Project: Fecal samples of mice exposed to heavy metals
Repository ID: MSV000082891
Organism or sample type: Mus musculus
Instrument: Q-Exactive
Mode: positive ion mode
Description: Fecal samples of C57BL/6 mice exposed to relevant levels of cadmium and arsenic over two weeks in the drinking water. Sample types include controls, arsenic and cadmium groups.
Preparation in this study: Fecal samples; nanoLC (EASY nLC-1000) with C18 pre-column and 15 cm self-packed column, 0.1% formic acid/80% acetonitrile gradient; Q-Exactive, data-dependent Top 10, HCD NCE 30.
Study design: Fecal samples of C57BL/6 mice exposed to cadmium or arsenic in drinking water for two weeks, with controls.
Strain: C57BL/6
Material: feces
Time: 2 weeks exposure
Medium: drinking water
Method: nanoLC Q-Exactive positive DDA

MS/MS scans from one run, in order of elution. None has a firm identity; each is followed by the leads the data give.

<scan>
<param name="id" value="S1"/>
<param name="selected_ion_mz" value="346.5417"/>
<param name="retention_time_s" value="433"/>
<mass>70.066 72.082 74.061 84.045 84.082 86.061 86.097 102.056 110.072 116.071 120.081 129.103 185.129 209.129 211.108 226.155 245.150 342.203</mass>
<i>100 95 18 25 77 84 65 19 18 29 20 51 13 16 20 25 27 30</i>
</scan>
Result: Low-mass fragments fit 120.081 C8H10N+, 116.071 C5H10NO2+, 110.072 C5H8N3+, 102.056 C4H8NO2+, 86.097 C5H12N+, 86.061 C4H8NO+, 84.082 C5H10N+, 84.045 C4H6NO+, 74.061 C3H8NO+, 72.082 C4H10N+, 70.066 C4H8N+. Often a marker: 120.081 (phenylalanine immonium), 110.072 (histidine immonium), 86.097 (leucine or isoleucine immonium); isomers are possible.

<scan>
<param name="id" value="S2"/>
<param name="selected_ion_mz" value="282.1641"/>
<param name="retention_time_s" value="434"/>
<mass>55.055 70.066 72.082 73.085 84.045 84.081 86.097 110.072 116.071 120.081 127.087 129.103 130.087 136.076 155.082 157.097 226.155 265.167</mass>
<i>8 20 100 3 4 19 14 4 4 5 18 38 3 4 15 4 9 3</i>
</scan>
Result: Candidate ion formulas, none certain: C14H24N3OS+ 0.29. Low-mass fragments fit 120.081 C8H10N+, 86.097 C5H12N+, 84.081 C5H10N+, 72.082 C4H10N+, 70.066 C4H8N+, 55.055 C4H7+. Often a marker: 84.081 (lysine or pipecolate immonium), 70.066 (proline immonium); isomers are possible.

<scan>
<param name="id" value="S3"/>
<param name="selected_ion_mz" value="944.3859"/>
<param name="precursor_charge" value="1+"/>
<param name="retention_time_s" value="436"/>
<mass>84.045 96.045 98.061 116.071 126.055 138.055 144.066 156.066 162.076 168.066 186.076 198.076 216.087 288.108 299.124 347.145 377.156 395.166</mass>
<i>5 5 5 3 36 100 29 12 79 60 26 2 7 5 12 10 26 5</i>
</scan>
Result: Low-mass fragments fit 144.066 C6H10NO3+, 98.061 C5H8NO+, 84.045 C4H6NO+.

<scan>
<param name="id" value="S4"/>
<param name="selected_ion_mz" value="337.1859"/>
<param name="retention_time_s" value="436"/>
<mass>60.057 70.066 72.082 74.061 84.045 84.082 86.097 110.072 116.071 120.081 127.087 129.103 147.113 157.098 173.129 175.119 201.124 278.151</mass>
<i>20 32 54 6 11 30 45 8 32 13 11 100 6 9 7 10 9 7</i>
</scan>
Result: Low-mass fragments fit 147.113 C6H15N2O2+, 127.087 C6H11N2O+, 120.081 C8H10N+, 116.071 C5H10NO2+, 110.072 C5H8N3+, 86.097 C5H12N+, 84.082 C5H10N+, 84.045 C4H6NO+, 74.061 C3H8NO+, 72.082 C4H10N+, 70.066 C4H8N+. Often a marker: 86.097 (leucine or isoleucine immonium), 84.082 (lysine or pipecolate immonium), 70.066 (proline immonium); isomers are possible.

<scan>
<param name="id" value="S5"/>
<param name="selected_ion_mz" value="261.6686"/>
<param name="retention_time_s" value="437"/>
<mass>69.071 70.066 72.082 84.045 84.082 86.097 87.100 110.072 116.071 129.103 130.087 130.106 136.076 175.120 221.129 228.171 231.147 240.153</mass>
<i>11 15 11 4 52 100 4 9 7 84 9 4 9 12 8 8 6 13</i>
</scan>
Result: Not annotated.

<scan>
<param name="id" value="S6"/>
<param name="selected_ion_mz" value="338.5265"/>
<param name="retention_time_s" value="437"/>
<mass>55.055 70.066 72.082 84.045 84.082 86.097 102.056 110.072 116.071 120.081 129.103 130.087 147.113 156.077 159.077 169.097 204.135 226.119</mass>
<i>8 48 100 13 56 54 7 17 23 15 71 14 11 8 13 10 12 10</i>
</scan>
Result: Low-mass fragments fit 120.081 C8H10N+, 116.071 C5H10NO2+, 102.056 C4H8NO2+, 86.097 C5H12N+, 84.082 C5H10N+, 84.045 C4H6NO+, 72.082 C4H10N+, 70.066 C4H8N+, 55.055 C4H7+. Often a marker: 86.097 (leucine or isoleucine immonium), 84.082 (lysine or pipecolate immonium), 70.066 (proline immonium); isomers are possible.

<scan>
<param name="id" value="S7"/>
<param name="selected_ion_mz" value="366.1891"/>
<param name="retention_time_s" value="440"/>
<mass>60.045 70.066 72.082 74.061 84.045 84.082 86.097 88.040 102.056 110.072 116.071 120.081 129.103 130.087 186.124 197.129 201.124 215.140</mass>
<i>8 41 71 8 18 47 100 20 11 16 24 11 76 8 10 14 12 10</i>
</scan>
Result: Low-mass fragments fit 120.081 C8H10N+, 116.071 C5H10NO2+, 110.072 C5H8N3+, 102.056 C4H8NO2+, 88.040 C3H6NO2+, 86.097 C5H12N+, 84.082 C5H10N+, 84.045 C4H6NO+, 74.061 C3H8NO+, 72.082 C4H10N+, 70.066 C4H8N+, 60.045 C2H6NO+. Often a marker: 110.072 (histidine immonium), 86.097 (leucine or isoleucine immonium), 84.082 (lysine or pipecolate immonium); isomers are possible.

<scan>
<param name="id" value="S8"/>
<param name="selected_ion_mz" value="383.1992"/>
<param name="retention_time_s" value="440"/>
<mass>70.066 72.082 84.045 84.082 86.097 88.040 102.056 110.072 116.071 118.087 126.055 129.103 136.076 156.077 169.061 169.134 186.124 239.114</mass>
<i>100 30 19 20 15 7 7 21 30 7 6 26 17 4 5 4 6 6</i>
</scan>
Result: Low-mass fragments fit 126.055 C6H8NO2+, 118.087 C5H12NO2+, 116.071 C5H10NO2+, 110.072 C5H8N3+, 102.056 C4H8NO2+, 88.040 C3H6NO2+, 86.097 C5H12N+, 84.082 C5H10N+, 84.045 C4H6NO+, 72.082 C4H10N+, 70.066 C4H8N+. Often a marker: 110.072 (histidine immonium), 86.097 (leucine or isoleucine immonium), 84.082 (lysine or pipecolate immonium); isomers are possible.

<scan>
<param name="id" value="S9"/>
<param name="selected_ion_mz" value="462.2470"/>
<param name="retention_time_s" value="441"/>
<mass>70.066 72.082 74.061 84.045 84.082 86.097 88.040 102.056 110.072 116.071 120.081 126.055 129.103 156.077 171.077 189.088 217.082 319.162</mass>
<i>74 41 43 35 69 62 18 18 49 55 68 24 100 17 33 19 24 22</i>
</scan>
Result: Low-mass fragments fit 171.077 C7H11N2O3+, 156.077 C6H10N3O2+, 126.055 C6H8NO2+, 120.081 C8H10N+, 116.071 C5H10NO2+, 110.072 C5H8N3+, 102.056 C4H8NO2+, 88.040 C3H6NO2+, 86.097 C5H12N+, 84.082 C5H10N+, 84.045 C4H6NO+, 74.061 C3H8NO+, 72.082 C4H10N+, 70.066 C4H8N+. Often a marker: 120.081 (phenylalanine immonium), 110.072 (histidine immonium), 84.082 (lysine or pipecolate immonium); isomers are possible.

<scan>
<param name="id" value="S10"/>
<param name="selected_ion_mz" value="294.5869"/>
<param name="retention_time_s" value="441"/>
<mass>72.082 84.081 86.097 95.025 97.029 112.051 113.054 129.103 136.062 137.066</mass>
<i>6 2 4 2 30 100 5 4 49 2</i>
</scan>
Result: Low-mass fragments fit 72.082 C4H10N+.

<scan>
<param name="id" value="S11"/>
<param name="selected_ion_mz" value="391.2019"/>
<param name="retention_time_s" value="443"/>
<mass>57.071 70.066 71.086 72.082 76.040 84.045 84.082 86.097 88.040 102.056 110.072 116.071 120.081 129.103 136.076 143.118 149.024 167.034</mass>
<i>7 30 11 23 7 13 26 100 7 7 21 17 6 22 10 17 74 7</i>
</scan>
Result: Candidate ion formulas, none certain: C24H27N2O3+ 0.67. The first would be C24H26N2O3 as [M+H]+. Under C24H27N2O3+: main product ions: 149.024 C8H5O3+, 143.118 C7H15N2O+, 136.076 C8H10NO+, 129.103 C6H13N2O+, 120.081 C8H10N+, 116.071 C5H10NO2+, 102.056 C4H8NO2+, 88.040 C3H6NO2+, 86.097 C5H12N+, 84.082 C5H10N+, 84.045 C4H6NO+, 76.040 C2H6NO2+, 72.082 C4H10N+, 71.086 C5H11+, 70.066 C4H8N+, 57.071 C4H9+.

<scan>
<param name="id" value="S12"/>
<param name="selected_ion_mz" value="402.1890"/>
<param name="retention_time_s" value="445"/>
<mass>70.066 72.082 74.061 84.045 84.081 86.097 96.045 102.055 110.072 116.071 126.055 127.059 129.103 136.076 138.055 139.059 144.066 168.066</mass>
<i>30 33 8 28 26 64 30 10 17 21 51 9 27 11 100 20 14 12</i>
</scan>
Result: Candidate ion formulas, none certain: C18H32N3O3S2+ 0.11. Low-mass fragments fit 144.066 C6H10NO3+, 116.071 C5H10NO2+, 110.072 C5H8N3+, 102.055 C4H8NO2+, 96.045 C5H6NO+, 86.097 C5H12N+, 84.081 C5H10N+, 84.045 C4H6NO+, 74.061 C3H8NO+, 72.082 C4H10N+, 70.066 C4H8N+. Often a marker: 110.072 (histidine immonium), 86.097 (leucine or isoleucine immonium), 84.081 (lysine or pipecolate immonium); isomers are possible.

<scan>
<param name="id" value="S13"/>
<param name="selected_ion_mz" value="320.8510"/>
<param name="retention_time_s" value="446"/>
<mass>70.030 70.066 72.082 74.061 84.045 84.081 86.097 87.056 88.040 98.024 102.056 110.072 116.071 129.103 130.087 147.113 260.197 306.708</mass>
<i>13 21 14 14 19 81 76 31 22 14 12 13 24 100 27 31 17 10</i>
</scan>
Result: Low-mass fragments fit 116.071 C5H10NO2+, 110.072 C5H8N3+, 102.056 C4H8NO2+, 98.024 C4H4NO2+, 88.040 C3H6NO2+, 87.056 C3H7N2O+, 86.097 C5H12N+, 84.081 C5H10N+, 84.045 C4H6NO+, 74.061 C3H8NO+, 72.082 C4H10N+, 70.066 C4H8N+, 70.030 C3H4NO+. Often a marker: 86.097 (leucine or isoleucine immonium), 84.081 (lysine or pipecolate immonium), 84.045 (glutamate or glutamine fragment); isomers are possible.

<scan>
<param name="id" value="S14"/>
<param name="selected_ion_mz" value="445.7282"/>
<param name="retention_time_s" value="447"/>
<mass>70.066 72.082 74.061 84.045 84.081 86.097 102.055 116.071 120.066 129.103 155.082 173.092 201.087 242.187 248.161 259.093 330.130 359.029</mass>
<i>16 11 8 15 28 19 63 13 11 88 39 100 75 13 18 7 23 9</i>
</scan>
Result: Low-mass fragments fit 173.092 C7H13N2O3+, 120.066 C4H10NO3+, 116.071 C5H10NO2+, 102.055 C4H8NO2+, 86.097 C5H12N+, 84.081 C5H10N+, 84.045 C4H6NO+, 74.061 C3H8NO+, 72.082 C4H10N+, 70.066 C4H8N+. Often a marker: 86.097 (leucine or isoleucine immonium), 84.081 (lysine or pipecolate immonium), 84.045 (glutamate or glutamine fragment); isomers are possible.

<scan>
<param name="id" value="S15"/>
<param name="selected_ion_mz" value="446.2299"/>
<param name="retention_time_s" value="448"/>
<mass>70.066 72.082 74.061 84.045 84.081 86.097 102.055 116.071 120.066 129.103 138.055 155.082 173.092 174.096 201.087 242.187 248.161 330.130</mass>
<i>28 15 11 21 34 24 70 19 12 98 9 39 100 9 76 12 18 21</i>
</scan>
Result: Candidate ion formulas, none certain: C23H32N3O6+ 0.17. Low-mass fragments fit 173.092 C7H13N2O3+, 120.066 C4H10NO3+, 116.071 C5H10NO2+, 102.055 C4H8NO2+, 86.097 C5H12N+, 84.081 C5H10N+, 84.045 C4H6NO+, 74.061 C3H8NO+, 72.082 C4H10N+, 70.066 C4H8N+. Often a marker: 86.097 (leucine or isoleucine immonium), 84.081 (lysine or pipecolate immonium), 84.045 (glutamate or glutamine fragment); isomers are possible.

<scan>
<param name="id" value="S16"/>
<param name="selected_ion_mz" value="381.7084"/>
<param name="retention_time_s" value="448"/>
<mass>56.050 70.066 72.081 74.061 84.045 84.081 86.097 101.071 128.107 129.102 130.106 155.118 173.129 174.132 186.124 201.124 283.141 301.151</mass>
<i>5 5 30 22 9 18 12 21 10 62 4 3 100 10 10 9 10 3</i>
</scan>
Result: Low-mass fragments fit 101.071 C4H9N2O+, 86.097 C5H12N+, 84.081 C5H10N+, 84.045 C4H6NO+, 74.061 C3H8NO+, 72.081 C4H10N+, 70.066 C4H8N+. Often a marker: 84.081 (lysine or pipecolate immonium); isomers are possible.

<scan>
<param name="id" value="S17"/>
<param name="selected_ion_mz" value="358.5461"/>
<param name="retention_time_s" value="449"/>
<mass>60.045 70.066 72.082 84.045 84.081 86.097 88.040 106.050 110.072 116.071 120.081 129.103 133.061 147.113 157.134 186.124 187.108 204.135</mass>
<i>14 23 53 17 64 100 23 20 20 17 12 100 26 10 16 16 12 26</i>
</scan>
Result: Low-mass fragments fit 147.113 C6H15N2O2+, 120.081 C8H10N+, 116.071 C5H10NO2+, 110.072 C5H8N3+, 106.050 C3H8NO3+, 88.040 C3H6NO2+, 86.097 C5H12N+, 84.081 C5H10N+, 84.045 C4H6NO+, 72.082 C4H10N+, 70.066 C4H8N+, 60.045 C2H6NO+. Often a marker: 110.072 (histidine immonium), 86.097 (leucine or isoleucine immonium), 84.081 (lysine or pipecolate immonium); isomers are possible.

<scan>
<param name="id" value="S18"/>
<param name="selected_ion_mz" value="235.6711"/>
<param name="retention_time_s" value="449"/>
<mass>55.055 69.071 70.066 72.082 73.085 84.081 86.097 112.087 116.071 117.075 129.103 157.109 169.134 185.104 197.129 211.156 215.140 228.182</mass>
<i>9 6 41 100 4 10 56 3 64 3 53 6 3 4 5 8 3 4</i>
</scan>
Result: Unknown.

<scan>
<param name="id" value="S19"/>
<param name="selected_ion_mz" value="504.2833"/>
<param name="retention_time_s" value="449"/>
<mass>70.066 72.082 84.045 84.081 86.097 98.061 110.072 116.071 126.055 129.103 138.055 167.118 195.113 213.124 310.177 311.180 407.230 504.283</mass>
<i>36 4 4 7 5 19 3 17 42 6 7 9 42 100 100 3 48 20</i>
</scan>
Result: [M+H]+ of C25H37N5O6; a weak lead is O=C(O)C1CCCN1C(=O)C1CCCN1C(=O)C1CCCN1C(=O)C1CCCN1C(=O)C1CCCN1 or something close to it. Confidence 0.66.
Peak assignments: 70.066 = C4H8N+ | 84.045 = C4H6NO+ | 84.081 = C5H10N+ | 86.097 = C5H12N+ | 98.061 = C5H8NO+ | 116.071 = C5H10NO2+ | 126.055 = C6H8NO2+ | 129.103 = C6H13N2O+ | 138.055 = C7H8NO2+ | 167.118 = C9H15N2O+ | 195.113 = C10H15N2O2+ | 213.124 = C10H17N2O3+ | 310.177 = C15H24N3O4+ (C10H14N2O2 lost) | 407.230 = C20H31N4O5+ (C5H7NO lost) | 504.283 = C25H38N5O6+ (precursor)
Chance of each structure for C25H37N5O6 [M+H]+: O=C(O)C1CCCN1C(=O)C1CCCN1C(=O)C1CCCN1C(=O)C1CCCN1C(=O)C1CCCN1: 0.66 | not listed: 0.34

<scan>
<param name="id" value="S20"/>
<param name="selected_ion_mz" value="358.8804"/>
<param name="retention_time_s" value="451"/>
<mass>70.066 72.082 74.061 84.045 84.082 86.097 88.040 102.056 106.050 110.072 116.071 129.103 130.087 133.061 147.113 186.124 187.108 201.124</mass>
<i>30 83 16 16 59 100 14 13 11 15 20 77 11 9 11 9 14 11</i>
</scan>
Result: Low-mass fragments fit 147.113 C6H15N2O2+, 130.087 C6H12NO2+, 116.071 C5H10NO2+, 110.072 C5H8N3+, 106.050 C3H8NO3+, 102.056 C4H8NO2+, 88.040 C3H6NO2+, 86.097 C5H12N+, 84.082 C5H10N+, 84.045 C4H6NO+, 74.061 C3H8NO+, 72.082 C4H10N+, 70.066 C4H8N+. Often a marker: 110.072 (histidine immonium), 86.097 (leucine or isoleucine immonium), 84.082 (lysine or pipecolate immonium); isomers are possible.

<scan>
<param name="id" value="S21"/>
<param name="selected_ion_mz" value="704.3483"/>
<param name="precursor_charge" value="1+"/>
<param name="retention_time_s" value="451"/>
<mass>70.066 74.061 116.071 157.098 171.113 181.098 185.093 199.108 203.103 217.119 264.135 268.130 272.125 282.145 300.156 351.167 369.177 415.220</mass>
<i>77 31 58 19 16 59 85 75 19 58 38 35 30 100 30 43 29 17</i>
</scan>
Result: Ion formula probably C29H50N7O13+. Confidence 0.51.
Peak assignments: 70.066 = C4H8N+ | 74.061 = C3H8NO+ | 116.071 = C5H10NO2+ | 157.098 = C7H13N2O2+ | 171.113 = C8H15N2O2+ | 181.098 = C9H13N2O2+ | 185.093 = C8H13N2O3+ | 199.108 = C9H15N2O3+ | 203.103 = C8H15N2O4+ | 217.119 = C9H17N2O4+ | 264.135 = C13H18N3O3+ | 268.130 = C12H18N3O4+ | 272.125 = C11H18N3O5+ | 282.145 = C13H20N3O4+ | 300.156 = C13H22N3O5+

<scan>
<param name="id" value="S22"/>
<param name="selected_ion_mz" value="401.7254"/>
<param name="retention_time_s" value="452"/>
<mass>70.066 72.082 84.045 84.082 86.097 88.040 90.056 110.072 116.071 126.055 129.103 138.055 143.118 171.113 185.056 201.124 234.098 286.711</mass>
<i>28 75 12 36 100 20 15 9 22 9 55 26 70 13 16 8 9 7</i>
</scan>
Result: Low-mass fragments fit 116.071 C5H10NO2+, 110.072 C5H8N3+, 90.056 C3H8NO2+, 88.040 C3H6NO2+, 86.097 C5H12N+, 84.082 C5H10N+, 84.045 C4H6NO+, 72.082 C4H10N+, 70.066 C4H8N+. Often a marker: 86.097 (leucine or isoleucine immonium), 84.082 (lysine or pipecolate immonium), 70.066 (proline immonium); isomers are possible.

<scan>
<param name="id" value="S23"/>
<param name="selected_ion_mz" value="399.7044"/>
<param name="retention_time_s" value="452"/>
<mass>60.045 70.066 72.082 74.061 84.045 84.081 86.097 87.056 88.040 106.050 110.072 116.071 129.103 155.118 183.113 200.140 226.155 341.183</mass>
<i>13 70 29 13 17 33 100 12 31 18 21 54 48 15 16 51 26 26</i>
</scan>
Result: Low-mass fragments fit 116.071 C5H10NO2+, 110.072 C5H8N3+, 106.050 C3H8NO3+, 88.040 C3H6NO2+, 87.056 C3H7N2O+, 86.097 C5H12N+, 84.081 C5H10N+, 84.045 C4H6NO+, 74.061 C3H8NO+, 72.082 C4H10N+, 70.066 C4H8N+, 60.045 C2H6NO+. Often a marker: 110.072 (histidine immonium), 86.097 (leucine or isoleucine immonium), 84.081 (lysine or pipecolate immonium); isomers are possible.

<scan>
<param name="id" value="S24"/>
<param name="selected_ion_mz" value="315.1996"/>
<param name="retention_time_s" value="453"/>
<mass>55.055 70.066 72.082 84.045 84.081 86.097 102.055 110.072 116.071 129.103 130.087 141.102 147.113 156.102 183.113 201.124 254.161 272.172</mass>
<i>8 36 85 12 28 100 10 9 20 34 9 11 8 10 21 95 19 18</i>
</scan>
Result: Low-mass fragments fit 147.113 C6H15N2O2+, 116.071 C5H10NO2+, 110.072 C5H8N3+, 102.055 C4H8NO2+, 86.097 C5H12N+, 84.081 C5H10N+, 84.045 C4H6NO+, 72.082 C4H10N+, 70.066 C4H8N+, 55.055 C4H7+. Often a marker: 86.097 (leucine or isoleucine immonium), 84.081 (lysine or pipecolate immonium), 70.066 (proline immonium); isomers are possible.

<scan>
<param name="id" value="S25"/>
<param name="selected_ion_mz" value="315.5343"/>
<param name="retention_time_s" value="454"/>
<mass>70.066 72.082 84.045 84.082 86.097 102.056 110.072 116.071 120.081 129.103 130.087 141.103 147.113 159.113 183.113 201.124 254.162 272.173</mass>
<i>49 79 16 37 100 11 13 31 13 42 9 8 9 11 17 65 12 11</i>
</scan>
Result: Low-mass fragments fit 110.072 C5H8N3+, 102.056 C4H8NO2+, 86.097 C5H12N+, 84.082 C5H10N+, 84.045 C4H6NO+, 72.082 C4H10N+, 70.066 C4H8N+. Often a marker: 86.097 (leucine or isoleucine immonium), 84.082 (lysine or pipecolate immonium), 84.045 (glutamate or glutamine fragment); isomers are possible.
